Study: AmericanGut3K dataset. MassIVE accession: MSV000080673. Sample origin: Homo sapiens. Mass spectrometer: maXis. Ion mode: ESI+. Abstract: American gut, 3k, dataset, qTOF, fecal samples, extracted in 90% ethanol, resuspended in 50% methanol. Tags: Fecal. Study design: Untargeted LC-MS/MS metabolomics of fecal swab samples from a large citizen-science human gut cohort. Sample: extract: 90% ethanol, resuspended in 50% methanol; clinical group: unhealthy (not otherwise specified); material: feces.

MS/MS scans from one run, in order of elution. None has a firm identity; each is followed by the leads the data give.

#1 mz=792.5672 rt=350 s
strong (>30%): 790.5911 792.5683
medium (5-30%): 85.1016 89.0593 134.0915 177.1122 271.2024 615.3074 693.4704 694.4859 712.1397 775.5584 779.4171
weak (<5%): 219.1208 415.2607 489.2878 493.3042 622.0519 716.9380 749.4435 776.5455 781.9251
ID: Fragments with one fitting formula: 89.0593 C4H9O2+, 85.1016 C6H13+. Often a marker: 89.0593 (polyethylene glycol unit); isomers are possible. No formula scored well. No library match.

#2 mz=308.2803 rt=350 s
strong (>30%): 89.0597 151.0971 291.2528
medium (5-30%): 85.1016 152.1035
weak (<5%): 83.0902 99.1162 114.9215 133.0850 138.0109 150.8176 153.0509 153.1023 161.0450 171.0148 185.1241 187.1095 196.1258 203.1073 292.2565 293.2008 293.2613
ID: Best ion formula, uncertain: C16H38NO4+. This ion alone may not settle the call.
Peak assignments: 85.1016 C6H13+ | 151.0971 C6H15O4+ | 291.2528 C16H35O4+ loss of NH3

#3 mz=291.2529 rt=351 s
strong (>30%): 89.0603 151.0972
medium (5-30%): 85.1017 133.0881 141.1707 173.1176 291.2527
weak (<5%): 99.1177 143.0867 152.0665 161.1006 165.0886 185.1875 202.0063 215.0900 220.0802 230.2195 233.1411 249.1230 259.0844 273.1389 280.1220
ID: C16H35O4+; most likely C16H34O4 as [M+H]+. No structure assigned. A better scan would help confirm this.
Peak assignments: 85.1017 C6H13+ | 151.0972 C6H15O4+ | 291.2527 precursor
Structure candidates for C16H34O4 [M+H]+, most likely first: 2-[2-(2-decoxyethoxy)ethoxy]ethanol, CCCCCCCCCCOCCOCCOCCO 0.24 | other 0.76

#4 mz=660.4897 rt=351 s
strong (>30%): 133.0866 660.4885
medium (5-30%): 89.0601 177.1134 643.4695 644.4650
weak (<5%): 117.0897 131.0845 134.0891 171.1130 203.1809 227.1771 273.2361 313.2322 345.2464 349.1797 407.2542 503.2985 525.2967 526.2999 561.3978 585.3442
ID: Best ion formula, uncertain: C32H70NO12+.
Peak assignments: 89.0601 C4H9O2+ | 117.0897 C6H13O2+ | 131.0845 C10H11+ | 561.3978 C30H57O9+ loss of C2H13NO3 | 660.4885 precursor

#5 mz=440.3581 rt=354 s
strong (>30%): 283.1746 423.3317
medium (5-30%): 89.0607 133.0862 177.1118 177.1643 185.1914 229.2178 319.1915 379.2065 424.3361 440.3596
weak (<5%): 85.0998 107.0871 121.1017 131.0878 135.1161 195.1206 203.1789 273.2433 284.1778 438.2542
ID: Tentatively CCCCCCCCCCOCCOCCOCCOCCOCCOCCO or a related isomer (C22H46O7, [M+NH4]+). Class: Organooxygen compounds.
Peak assignments: 177.1643 C13H21+ | 203.1789 C15H23+ | 283.1746 C12H27O7+ | 423.3317 C22H47O7+ loss of NH3 | 440.3596 precursor
Structure candidates for C22H46O7 [M+NH4]+, most likely first: CCCCCCCCCCOCCOCCOCCOCCOCCOCCO 0.61 | CC(C)CCCCCCCOCCOCCOCCOCCOCCOCCO 0.05 | CCCCCC(CCC)COCCOCCOCCOCCOCCOCCO 0.03 | other 0.31

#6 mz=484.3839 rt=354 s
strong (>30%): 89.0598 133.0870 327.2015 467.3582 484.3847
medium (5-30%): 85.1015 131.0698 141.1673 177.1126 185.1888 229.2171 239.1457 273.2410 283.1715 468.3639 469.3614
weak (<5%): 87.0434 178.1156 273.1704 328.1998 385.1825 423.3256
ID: Tentatively CCCCCCCCCCOCCOCCOCCOCCOCCOCCOCCO or a related isomer (C24H50O8, [M+NH4]+). Class: Organooxygen compounds.
Peak assignments: 85.1015 C6H13+ | 89.0598 C4H9O2+ | 131.0698 C6H11O3+ | 185.1888 C12H25O+ | 229.2171 C14H29O2+ | 327.2015 C14H31O8+ | 467.3582 C24H51O8+ loss of NH3 | 484.3847 precursor
Structure candidates for C24H50O8 [M+NH4]+, most likely first: CCCCCCCCCCOCCOCCOCCOCCOCCOCCOCCO 0.57 | CC(C)CCCCCCCOCCOCCOCCOCCOCCOCCOCCO 0.06 | other 0.37

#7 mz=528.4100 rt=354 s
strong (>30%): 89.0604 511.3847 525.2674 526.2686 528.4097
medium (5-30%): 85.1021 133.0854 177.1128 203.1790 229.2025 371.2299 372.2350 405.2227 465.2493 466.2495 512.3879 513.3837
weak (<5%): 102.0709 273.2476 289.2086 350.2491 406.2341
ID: C26H58NO9+; most likely C26H54O9 as [M+NH4]+. No structure assigned.

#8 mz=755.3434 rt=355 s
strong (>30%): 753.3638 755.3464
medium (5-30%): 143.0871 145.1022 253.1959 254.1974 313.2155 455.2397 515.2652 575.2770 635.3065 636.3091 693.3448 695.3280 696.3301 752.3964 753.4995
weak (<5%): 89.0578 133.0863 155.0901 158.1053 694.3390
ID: Best ion formula, uncertain: C35H56NaO16+. This ion alone may not settle the call.

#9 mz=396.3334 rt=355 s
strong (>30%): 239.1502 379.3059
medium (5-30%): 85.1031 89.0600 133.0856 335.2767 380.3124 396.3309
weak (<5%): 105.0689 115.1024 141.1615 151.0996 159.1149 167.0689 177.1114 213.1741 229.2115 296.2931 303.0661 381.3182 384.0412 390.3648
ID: Tentatively 2-[2-[2-[2-(2-decoxyethoxy)ethoxy]ethoxy]ethoxy]ethanol, CCCCCCCCCCOCCOCCOCCOCCOCCO or a related isomer (C20H42O6, [M+NH4]+). Class: Organooxygen compounds.
Peak assignments: 89.0600 C4H9O2+ | 335.2767 C18H39O5+ loss of C2H7NO | 379.3059 C20H43O6+ loss of NH3 | 396.3309 precursor
Structure candidates for C20H42O6 [M+NH4]+, most likely first: 2-[2-[2-[2-(2-decoxyethoxy)ethoxy]ethoxy]ethoxy]ethanol, CCCCCCCCCCOCCOCCOCCOCCOCCO 0.35 | CC(C)CCCCCCCOCCOCCOCCOCCOCCO 0.11 | CCCCCCC(C)CCOCCOCCOCCOCCOCCO 0.05 | CCCCC(C)CCCCOCCOCCOCCOCCOCCO 0.05 | CCCCCCCC(C)COCCOCCOCCOCCOCCO 0.05 | other 0.39

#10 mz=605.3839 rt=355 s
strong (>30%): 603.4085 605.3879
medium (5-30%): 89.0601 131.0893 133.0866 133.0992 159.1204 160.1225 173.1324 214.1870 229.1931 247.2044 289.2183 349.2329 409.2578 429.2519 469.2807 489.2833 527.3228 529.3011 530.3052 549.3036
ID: Best ion formula, uncertain: C29H58NaO11+. This ion alone may not settle the call.

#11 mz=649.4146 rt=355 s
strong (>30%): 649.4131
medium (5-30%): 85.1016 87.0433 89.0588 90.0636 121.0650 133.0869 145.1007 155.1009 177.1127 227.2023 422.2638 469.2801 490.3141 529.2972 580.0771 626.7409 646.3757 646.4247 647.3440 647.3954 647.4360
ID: The ion is C31H62NaO12+. This ion alone may not settle the call.

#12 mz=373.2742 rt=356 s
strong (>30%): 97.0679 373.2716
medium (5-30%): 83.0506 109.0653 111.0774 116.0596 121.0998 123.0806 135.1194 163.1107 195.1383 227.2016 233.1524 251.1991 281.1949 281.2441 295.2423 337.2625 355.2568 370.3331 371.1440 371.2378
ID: Best ion formula, uncertain: C24H37O3+.

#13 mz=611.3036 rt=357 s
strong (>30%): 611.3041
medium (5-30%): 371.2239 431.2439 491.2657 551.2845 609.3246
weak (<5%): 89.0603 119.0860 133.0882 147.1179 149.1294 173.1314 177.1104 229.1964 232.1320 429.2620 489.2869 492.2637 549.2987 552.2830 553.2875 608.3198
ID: Best ion formula, uncertain: C29H48NaO12+. A better scan would help confirm this.

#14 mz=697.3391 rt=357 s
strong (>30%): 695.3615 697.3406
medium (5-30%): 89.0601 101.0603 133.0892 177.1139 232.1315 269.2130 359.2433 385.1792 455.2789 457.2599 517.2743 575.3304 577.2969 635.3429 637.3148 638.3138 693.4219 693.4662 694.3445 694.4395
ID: Best ion formula, uncertain: C33H54NaO14+. A better scan would help confirm this.

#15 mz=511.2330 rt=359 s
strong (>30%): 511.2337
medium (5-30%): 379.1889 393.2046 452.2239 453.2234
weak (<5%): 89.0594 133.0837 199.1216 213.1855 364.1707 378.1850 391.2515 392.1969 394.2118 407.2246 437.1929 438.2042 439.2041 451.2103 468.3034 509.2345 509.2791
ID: Neutral losses: C2H4O2 to 451.2103, C5H8O4 to 379.1889. Fragments with one fitting formula: 89.0594 C4H9O2+. Often a marker: 89.0594 (polyethylene glycol unit); isomers are possible. No formula scored well. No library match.
